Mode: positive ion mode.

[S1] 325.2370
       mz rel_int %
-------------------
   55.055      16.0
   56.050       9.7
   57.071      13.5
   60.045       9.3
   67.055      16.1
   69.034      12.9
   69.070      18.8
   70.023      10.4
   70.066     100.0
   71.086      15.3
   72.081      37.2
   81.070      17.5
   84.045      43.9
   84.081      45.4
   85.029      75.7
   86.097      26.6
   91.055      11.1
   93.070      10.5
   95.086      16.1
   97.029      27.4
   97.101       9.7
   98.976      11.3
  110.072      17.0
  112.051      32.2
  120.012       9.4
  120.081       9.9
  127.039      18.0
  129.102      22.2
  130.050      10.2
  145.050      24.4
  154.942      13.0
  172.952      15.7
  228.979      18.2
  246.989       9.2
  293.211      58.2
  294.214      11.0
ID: Mass differences fit CH4O to 293.211. Low-mass fragments fit 120.081 C8H10N+, 112.051 C4H6N3O+, 110.072 C5H8N3+, 97.101 C7H13+, 97.029 C5H5O2+, 95.086 C7H11+, 93.070 C7H9+, 91.055 C7H7+, 86.097 C5H12N+, 85.029 C4H5O2+, 84.081 C5H10N+, 84.045 C4H6NO+, 81.070 C6H9+, 72.081 C4H10N+, 71.086 C5H11+, 70.066 C4H8N+, 69.070 C5H9+, 69.034 C4H5O+, 67.055 C5H7+, 60.045 C2H6NO+, 57.071 C4H9+, 56.050 C3H6N+, 55.055 C4H7+. Possible markers: 110.072 (histidine immonium), 86.097 (leucine or isoleucine immonium), 84.081 (lysine or pipecolate immonium). Retention time: 0.9 min.

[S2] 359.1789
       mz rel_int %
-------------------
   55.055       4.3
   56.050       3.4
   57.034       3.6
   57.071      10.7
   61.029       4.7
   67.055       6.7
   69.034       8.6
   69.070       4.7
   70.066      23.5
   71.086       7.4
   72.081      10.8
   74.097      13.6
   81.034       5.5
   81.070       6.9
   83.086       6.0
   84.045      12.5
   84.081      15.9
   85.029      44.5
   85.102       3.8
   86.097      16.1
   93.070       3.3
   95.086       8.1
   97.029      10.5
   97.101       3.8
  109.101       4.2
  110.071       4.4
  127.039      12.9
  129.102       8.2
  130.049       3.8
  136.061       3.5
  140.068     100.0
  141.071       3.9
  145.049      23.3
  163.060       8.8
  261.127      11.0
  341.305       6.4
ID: Low-mass fragments fit 97.029 C5H5O2+, 95.086 C7H11+, 86.097 C5H12N+, 85.029 C4H5O2+, 84.081 C5H10N+, 84.045 C4H6NO+, 83.086 C6H11+, 81.070 C6H9+, 81.034 C5H5O+, 74.097 C4H12N+, 72.081 C4H10N+, 71.086 C5H11+, 70.066 C4H8N+, 69.034 C4H5O+, 67.055 C5H7+, 57.071 C4H9+. Possible markers: 86.097 (leucine or isoleucine immonium), 84.081 (lysine or pipecolate immonium), 70.066 (proline immonium). Retention time: 0.9 min.

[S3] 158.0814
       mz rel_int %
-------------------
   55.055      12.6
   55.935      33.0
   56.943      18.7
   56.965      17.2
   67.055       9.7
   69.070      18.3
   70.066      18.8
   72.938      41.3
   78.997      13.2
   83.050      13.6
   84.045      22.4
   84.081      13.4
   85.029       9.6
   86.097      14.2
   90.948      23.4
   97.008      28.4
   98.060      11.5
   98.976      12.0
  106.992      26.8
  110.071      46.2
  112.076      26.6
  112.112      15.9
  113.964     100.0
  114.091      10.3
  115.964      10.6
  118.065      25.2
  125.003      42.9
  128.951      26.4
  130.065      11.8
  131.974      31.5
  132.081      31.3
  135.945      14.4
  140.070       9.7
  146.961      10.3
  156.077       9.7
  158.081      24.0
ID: Ion formula probably C7H12NO3+. This spectrum alone may not be enough to confirm it. Some main peaks are unassigned, so the spectrum may be mixed. Retention time: 0.9 min.

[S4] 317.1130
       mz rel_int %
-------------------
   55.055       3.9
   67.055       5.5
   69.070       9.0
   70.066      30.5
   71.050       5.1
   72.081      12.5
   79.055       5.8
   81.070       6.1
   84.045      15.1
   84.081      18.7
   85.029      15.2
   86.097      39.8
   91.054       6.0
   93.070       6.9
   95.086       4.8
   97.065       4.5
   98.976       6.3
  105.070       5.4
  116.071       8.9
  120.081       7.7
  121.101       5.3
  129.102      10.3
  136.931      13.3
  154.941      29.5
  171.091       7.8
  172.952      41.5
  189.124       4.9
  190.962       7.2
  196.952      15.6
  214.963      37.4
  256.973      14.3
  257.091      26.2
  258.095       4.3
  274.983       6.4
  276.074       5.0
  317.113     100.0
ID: Ion formula probably C16H17N2O5+. This spectrum alone may not be enough to confirm it. Retention time: 0.9 min.

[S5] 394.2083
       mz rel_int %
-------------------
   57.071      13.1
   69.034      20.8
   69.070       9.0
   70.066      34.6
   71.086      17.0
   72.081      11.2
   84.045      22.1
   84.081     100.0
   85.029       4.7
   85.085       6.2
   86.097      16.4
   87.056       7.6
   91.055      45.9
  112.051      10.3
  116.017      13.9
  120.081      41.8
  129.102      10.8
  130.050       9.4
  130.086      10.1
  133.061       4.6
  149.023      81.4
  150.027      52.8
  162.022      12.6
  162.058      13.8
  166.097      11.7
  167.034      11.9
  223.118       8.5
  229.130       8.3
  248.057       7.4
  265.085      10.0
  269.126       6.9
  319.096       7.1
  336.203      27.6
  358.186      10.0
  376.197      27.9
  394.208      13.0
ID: Ranked ion formulas (unconfirmed): C18H28N5O5+ (score 0.37, explains 93%). Low-mass fragments fit 166.097 C8H12N3O+, 130.050 C5H8NO3+, 120.081 C8H10N+, 112.051 C4H6N3O+, 91.055 C7H7+, 87.056 C3H7N2O+, 86.097 C5H12N+, 84.081 C5H10N+, 84.045 C4H6NO+, 72.081 C4H10N+, 71.086 C5H11+, 70.066 C4H8N+, 69.070 C5H9+, 69.034 C4H5O+, 57.071 C4H9+. Possible markers: 120.081 (phenylalanine immonium), 91.055 (benzyl or tropylium), 86.097 (leucine or isoleucine immonium). Retention time: 0.9 min.

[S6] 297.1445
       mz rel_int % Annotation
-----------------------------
   55.055      25.8   C4H7+
   57.071      17.8   C4H9+
   67.055      23.2   C5H7+
   69.070      36.0   C5H9+
   70.066      31.1  C4H8N+
   71.086      14.6  C5H11+
   72.081      10.1 C4H10N+
   79.055      14.3   C6H7+
   81.070      32.5   C6H9+
   83.086      26.8  C6H11+
   84.045      12.1 C4H6NO+
   84.081      25.9 C5H10N+
   86.097      16.5 C5H12N+
   91.055      11.5   C7H7+
   93.070      16.4   C7H9+
   95.086      30.3  C7H11+
   97.065       8.6  C6H9O+
   97.101      16.1  C7H13+
  107.086      11.2  C8H11+
  109.101      15.9  C8H13+
  120.081       9.3 C8H10N+
  121.101      11.7  C9H13+
  126.055      20.0 C6H8NO2+
  135.117      11.1 C10H15+
  136.062      19.8 C4H10NO4+
  172.952       8.5
  192.102      56.2 C11H14NO2+
  194.117      10.1 C11H16NO2+
  210.112      15.8 C11H16NO3+ (loss of C3H5NO2)
  234.113       8.7 C13H16NO3+ (loss of CH5NO2)
  247.241      11.2
  255.134      10.1 C12H19N2O4+ (loss of C2H2O)
  263.237       9.1
  276.074      16.3
  280.117      14.2
  297.144     100.0 precursor
ID: Ion formula probably C14H21N2O5+. This scan alone may not settle the call. Retention time: 0.9 min.

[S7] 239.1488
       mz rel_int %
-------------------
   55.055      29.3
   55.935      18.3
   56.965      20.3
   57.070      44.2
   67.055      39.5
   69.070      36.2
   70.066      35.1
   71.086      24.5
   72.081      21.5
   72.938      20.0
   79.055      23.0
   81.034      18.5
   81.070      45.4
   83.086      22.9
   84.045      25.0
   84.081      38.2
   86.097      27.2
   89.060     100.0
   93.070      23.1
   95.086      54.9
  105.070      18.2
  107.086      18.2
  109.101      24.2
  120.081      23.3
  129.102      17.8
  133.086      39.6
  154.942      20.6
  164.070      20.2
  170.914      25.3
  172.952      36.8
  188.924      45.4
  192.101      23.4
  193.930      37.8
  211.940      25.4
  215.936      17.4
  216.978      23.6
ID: Low-mass fragments fit 120.081 C8H10N+, 89.060 C4H9O2+, 86.097 C5H12N+, 84.081 C5H10N+, 84.045 C4H6NO+, 81.034 C5H5O+, 79.055 C6H7+, 72.081 C4H10N+, 71.086 C5H11+, 70.066 C4H8N+, 69.070 C5H9+, 67.055 C5H7+, 57.070 C4H9+, 55.055 C4H7+. Possible markers: 120.081 (phenylalanine immonium), 89.060 (polyethylene glycol unit), 86.097 (leucine or isoleucine immonium). Retention time: 1.0 min.

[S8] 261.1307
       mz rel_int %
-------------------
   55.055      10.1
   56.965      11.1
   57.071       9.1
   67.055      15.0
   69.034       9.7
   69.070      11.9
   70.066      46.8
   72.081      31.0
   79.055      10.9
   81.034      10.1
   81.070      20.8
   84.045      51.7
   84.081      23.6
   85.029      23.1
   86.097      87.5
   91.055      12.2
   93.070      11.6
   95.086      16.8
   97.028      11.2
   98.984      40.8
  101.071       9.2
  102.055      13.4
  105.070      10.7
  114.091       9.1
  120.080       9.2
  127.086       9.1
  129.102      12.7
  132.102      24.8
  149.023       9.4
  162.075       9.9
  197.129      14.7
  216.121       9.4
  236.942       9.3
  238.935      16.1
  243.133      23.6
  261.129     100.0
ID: Low-mass fragments fit 120.080 C8H10N+, 105.070 C8H9+, 102.055 C4H8NO2+, 101.071 C4H9N2O+, 95.086 C7H11+, 93.070 C7H9+, 91.055 C7H7+, 86.097 C5H12N+, 84.081 C5H10N+, 84.045 C4H6NO+, 81.070 C6H9+, 81.034 C5H5O+, 79.055 C6H7+, 72.081 C4H10N+, 69.070 C5H9+, 69.034 C4H5O+, 67.055 C5H7+, 57.071 C4H9+, 55.055 C4H7+. Possible markers: 86.097 (leucine or isoleucine immonium), 84.081 (lysine or pipecolate immonium), 84.045 (glutamate or glutamine fragment). Retention time: 1.0 min.

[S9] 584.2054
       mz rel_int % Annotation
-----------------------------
   70.066      40.8  C4H8N+
   71.061       8.1 C3H7N2+
   72.082       4.7 C4H10N+
   76.040       4.7
   77.006       6.8 C2H5OS+
   84.045       8.1 C4H6NO+
   84.081      19.5 C5H10N+
   85.030       4.9 C4H5O2+
   85.040       4.5 C3H5N2O+
   97.029      35.0 C5H5O2+
  103.923       4.6
  103.931       5.1
  118.032      20.8 C4H8NOS+
  118.086       6.4 C5H12NO2+
  123.040       4.7 C2H7N2O4+
  130.050       7.3 C5H8NO3+
  131.045       9.1 C4H7N2O3+
  147.058      57.0 C5H11N2OS+
  149.074      11.9 C5H13N2OS+
  177.032      22.3
  185.038       6.6 C7H9N2O2S+
  231.043      32.4
  242.099      11.8
  325.100     100.0
  326.100       5.9
  365.106       7.0
  399.077       6.5
  436.127       6.7
  454.143      25.4 C15H28N5O7S2+
ID: Likely formula C21H37N5O10S2 ([M+H]+, ion C21H38N5O10S2+). This scan alone may not settle the call. Retention time: 1.0 min.
Structure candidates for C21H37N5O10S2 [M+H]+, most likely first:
CC(C)(CO)C(O)C(=O)NCCC(=O)NCCSSCC(NC(=O)CCC(N)C(=O)O)C(=O)NCC(=O)O (in silico) (19%)
other (81%)

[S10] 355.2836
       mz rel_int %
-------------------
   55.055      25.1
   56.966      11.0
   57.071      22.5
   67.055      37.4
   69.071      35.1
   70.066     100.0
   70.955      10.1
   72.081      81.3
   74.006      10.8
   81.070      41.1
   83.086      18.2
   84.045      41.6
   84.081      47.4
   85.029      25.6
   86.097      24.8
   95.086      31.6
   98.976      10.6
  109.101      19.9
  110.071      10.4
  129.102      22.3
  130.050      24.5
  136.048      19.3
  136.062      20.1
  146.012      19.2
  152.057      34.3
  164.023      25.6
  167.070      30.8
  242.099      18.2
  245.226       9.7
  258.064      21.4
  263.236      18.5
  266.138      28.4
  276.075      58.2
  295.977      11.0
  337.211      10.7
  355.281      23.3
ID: Low-mass fragments fit 130.050 C5H8NO3+, 110.071 C5H8N3+, 109.101 C8H13+, 95.086 C7H11+, 86.097 C5H12N+, 85.029 C4H5O2+, 84.081 C5H10N+, 84.045 C4H6NO+, 83.086 C6H11+, 81.070 C6H9+, 72.081 C4H10N+, 70.066 C4H8N+, 69.071 C5H9+, 67.055 C5H7+, 57.071 C4H9+, 55.055 C4H7+. Possible markers: 86.097 (leucine or isoleucine immonium), 84.081 (lysine or pipecolate immonium), 84.045 (glutamate or glutamine fragment). Retention time: 1.0 min.

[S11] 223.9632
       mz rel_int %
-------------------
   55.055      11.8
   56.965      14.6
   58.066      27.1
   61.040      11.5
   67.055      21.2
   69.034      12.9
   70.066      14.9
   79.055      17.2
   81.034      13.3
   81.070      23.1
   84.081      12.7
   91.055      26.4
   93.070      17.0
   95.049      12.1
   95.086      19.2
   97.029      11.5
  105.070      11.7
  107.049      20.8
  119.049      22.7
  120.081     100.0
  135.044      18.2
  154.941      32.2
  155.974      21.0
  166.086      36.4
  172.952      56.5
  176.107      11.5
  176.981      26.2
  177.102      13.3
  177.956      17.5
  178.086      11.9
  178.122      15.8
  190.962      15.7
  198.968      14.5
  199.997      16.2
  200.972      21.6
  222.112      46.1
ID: Unassigned. Retention time: 1.0 min.

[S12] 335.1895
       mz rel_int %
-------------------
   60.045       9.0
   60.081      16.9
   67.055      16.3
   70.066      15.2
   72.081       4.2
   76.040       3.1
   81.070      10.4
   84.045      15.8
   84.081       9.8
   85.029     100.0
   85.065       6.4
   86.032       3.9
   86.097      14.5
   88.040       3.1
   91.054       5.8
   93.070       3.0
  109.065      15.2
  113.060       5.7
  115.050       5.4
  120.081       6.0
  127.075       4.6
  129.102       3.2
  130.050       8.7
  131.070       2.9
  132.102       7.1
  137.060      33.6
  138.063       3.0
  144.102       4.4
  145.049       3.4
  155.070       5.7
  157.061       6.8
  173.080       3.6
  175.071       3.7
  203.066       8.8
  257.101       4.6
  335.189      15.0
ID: Low-mass fragments fit 130.050 C5H8NO3+, 120.081 C8H10N+, 115.050 C4H7N2O2+, 113.060 C6H9O2+, 109.065 C7H9O+, 91.054 C7H7+, 86.097 C5H12N+, 85.065 C5H9O+, 85.029 C4H5O2+, 84.081 C5H10N+, 84.045 C4H6NO+, 81.070 C6H9+, 70.066 C4H8N+, 67.055 C5H7+, 60.081 C3H10N+, 60.045 C2H6NO+. Possible markers: 85.029 (the acylcarnitine marker), 84.045 (glutamate or glutamine fragment), 70.066 (proline immonium). Retention time: 1.0 min.

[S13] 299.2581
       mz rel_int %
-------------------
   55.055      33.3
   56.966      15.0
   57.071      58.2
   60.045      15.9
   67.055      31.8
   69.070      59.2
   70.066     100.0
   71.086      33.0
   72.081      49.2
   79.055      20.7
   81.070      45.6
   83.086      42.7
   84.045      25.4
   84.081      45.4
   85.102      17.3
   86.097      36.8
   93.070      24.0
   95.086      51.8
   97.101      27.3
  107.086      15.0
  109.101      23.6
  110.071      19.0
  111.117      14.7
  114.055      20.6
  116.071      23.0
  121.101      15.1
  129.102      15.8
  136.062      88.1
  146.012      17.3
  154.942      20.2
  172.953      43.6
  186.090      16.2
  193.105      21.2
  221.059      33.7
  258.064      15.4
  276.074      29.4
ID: Low-mass fragments fit 111.117 C8H15+, 109.101 C8H13+, 97.101 C7H13+, 95.086 C7H11+, 93.070 C7H9+, 86.097 C5H12N+, 85.102 C6H13+, 84.081 C5H10N+, 84.045 C4H6NO+, 83.086 C6H11+, 81.070 C6H9+, 79.055 C6H7+, 72.081 C4H10N+, 71.086 C5H11+, 70.066 C4H8N+, 69.070 C5H9+, 67.055 C5H7+, 60.045 C2H6NO+, 57.071 C4H9+, 55.055 C4H7+. Possible markers: 86.097 (leucine or isoleucine immonium), 84.081 (lysine or pipecolate immonium), 84.045 (glutamate or glutamine fragment). Retention time: 1.0 min.

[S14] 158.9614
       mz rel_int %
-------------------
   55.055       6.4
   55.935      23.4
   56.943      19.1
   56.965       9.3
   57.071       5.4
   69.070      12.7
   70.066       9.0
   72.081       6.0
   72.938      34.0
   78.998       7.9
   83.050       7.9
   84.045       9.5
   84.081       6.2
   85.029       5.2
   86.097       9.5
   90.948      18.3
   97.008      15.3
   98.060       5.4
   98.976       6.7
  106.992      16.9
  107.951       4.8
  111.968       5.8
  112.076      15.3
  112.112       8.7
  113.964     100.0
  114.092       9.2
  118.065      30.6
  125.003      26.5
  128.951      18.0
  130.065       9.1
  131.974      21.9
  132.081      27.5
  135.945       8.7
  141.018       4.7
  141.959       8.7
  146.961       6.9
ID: Likely iron adduct ion: FeC3H5NO3+. Retention time: 1.0 min.

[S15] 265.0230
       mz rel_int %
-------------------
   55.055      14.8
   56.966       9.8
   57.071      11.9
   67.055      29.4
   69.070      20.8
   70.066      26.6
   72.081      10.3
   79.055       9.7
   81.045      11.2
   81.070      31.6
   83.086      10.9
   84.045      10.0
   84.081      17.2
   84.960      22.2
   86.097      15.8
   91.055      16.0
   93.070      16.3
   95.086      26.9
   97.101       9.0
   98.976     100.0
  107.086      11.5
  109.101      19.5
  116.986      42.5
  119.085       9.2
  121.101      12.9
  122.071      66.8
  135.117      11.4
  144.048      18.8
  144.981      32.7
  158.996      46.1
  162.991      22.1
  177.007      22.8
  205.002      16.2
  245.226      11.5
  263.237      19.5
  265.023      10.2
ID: Mass differences fit C2H4O2 to 205.002, C6H12O6 to 84.960. Low-mass fragments fit 84.081 C5H10N+, 84.045 C4H6NO+, 81.045 C4H5N2+, 70.066 C4H8N+, 57.071 C4H9+, 55.055 C4H7+. Possible markers: 84.081 (lysine or pipecolate immonium), 70.066 (proline immonium). Retention time: 1.0 min.

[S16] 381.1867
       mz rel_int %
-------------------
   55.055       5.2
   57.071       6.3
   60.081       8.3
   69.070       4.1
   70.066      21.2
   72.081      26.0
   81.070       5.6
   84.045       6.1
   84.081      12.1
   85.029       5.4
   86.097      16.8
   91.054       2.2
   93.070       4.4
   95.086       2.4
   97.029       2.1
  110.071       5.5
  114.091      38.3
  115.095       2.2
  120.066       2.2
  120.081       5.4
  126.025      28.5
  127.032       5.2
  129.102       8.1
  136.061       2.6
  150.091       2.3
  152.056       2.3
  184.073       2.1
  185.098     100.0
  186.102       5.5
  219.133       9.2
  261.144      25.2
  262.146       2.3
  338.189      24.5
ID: Low-mass fragments fit 120.081 C8H10N+, 110.071 C5H8N3+, 86.097 C5H12N+, 85.029 C4H5O2+, 84.081 C5H10N+, 84.045 C4H6NO+, 81.070 C6H9+, 72.081 C4H10N+, 70.066 C4H8N+, 60.081 C3H10N+, 57.071 C4H9+, 55.055 C4H7+. Possible markers: 70.066 (proline immonium). Retention time: 1.1 min.

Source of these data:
Organism or sample type: Mus musculus
Acquired on: Q Exactive Plus
Time: 17 days after infection
Strain: C3H/HeJ
Method: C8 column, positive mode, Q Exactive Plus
Health: acute Chagas disease
Treatment: infected, benznidazole
Material: liver
Title: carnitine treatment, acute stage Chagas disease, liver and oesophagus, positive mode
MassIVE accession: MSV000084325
